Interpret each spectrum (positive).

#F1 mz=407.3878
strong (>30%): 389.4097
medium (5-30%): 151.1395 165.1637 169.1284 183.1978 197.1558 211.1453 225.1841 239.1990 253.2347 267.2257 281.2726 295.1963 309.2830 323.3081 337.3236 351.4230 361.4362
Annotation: Ion formula C27H51O2+; adduct and structure open. This scan alone may not settle the call. Much of the strong signal is not assigned to this ion. Retention time: 46.0 min.

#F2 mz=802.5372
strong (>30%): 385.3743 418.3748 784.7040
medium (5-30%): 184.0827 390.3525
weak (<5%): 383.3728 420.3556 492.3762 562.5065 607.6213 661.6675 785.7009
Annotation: Tentative composition C46H77NO8P+. This scan alone may not settle the call. Much of the strong signal is not assigned to this ion. Retention time: 45.7 min.

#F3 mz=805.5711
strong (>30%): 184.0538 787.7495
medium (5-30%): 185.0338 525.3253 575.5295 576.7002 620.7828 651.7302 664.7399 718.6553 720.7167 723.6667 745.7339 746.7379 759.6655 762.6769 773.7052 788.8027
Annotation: Tentative composition C42H82N2O10P+. Another ion of the same compound would help confirm this. Retention time: 45.3 min.

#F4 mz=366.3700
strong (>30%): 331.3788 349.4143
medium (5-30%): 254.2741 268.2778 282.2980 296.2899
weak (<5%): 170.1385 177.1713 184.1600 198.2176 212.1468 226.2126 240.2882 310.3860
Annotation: Ion formula C24H48NO+; adduct and structure open. This scan alone may not settle the call. Much of the strong signal is not assigned to this ion. Retention time: 45.9 min.

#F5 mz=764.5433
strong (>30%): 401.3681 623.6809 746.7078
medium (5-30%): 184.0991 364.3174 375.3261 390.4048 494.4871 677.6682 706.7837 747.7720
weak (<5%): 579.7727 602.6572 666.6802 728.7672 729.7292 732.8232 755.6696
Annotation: Tentative composition C40H79NO10P+. Much of the strong signal is not assigned to this ion. Retention time: 46.0 min.

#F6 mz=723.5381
strong (>30%): 540.4739 664.4666 [C36H68NNaO6P+ (C3H9N lost)]
medium (5-30%): 146.9816 [C2H5NaO4P+]
weak (<5%): 500.4817 518.4924 723.5386 [C39H77N2NaO6P+ (precursor)]
Annotation: Tentatively the lipid SM 34:2;O2 (C39H77N2O6P, [M+Na]+). Retention time: 46.1 min.

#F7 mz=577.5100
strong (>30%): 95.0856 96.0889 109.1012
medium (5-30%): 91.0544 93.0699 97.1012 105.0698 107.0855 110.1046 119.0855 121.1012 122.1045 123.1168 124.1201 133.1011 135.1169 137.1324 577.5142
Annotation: Small ions: 137.1324 C10H17+, 135.1169 C10H15+, 133.1011 C10H13+, 123.1168 C9H15+, 121.1012 C9H13+, 119.0855 C9H11+, 109.1012 C8H13+, 107.0855 C8H11+, 105.0698 C8H9+, 97.1012 C7H13+, 95.0856 C7H11+, 93.0699 C7H9+, 91.0544 C7H7+. Retention time: 45.2 min.

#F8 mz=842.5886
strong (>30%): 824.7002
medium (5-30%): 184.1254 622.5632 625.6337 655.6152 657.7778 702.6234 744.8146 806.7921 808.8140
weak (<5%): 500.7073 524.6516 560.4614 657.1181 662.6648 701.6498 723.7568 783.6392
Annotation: Tentative composition C46H85NO10P+. Much of the strong signal is not assigned to this ion. Retention time: 45.9 min.

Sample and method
Source: Mus musculus; MERS coronavirus
Mass spectrometer: LTQ Orbitrap Velos
Preparation in this study: MPLEx chloroform/methanol extraction of lung homogenate; lipid (organic) phase analysed by LC-MS/MS on an LTQ Orbitrap Velos, positive mode, HSS T3 column.
This injection: time: day 4; treatment: icMERS-CoV MA1 infection, 5x10^6 pfu; material: lung; strain: C57BL/6J-hDPP4; method: lipidomics LC-MS/MS positive mode, LTQ Orbitrap Velos, HSS T3; dose: 5x10^6 pfu
Study: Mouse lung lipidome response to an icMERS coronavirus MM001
